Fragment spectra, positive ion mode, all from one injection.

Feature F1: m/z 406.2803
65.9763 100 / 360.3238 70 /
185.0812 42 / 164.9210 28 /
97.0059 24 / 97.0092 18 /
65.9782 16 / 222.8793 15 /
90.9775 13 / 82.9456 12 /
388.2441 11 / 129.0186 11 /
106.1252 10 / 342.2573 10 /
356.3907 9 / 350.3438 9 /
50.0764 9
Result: Tentative composition C20H40NO7+. This spectrum alone may not be enough to confirm it. Much of the strong signal is not assigned to this ion. Observed at 3.7 min. CE 27.5.

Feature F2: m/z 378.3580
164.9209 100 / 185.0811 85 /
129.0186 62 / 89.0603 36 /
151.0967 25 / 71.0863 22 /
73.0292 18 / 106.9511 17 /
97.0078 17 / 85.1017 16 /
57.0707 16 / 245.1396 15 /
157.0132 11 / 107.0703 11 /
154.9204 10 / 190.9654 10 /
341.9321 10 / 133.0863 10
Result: Tentative composition C21H48NO4+. The spectrum may be mixed. Observed at 3.7 min. CE 27.5.

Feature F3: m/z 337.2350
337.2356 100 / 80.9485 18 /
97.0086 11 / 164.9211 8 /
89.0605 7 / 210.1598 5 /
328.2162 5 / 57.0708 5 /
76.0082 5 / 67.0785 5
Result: The ion is C18H34NaO4+. This ion alone may not settle the call. Observed at 3.7 min. CE 27.5.

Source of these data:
Species: Homo sapiens
Instrument: Thermo Q Exactive Orbitrap
Study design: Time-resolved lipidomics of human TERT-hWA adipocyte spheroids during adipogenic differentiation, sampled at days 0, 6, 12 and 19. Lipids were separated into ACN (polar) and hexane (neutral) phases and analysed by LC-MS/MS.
Material: Adipocyte spheroids
Strain: TERT-hWA
Treatment: adipogenic differentiation cocktail
Method: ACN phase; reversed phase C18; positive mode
Extract: ACN phase
Time: day 12
Study: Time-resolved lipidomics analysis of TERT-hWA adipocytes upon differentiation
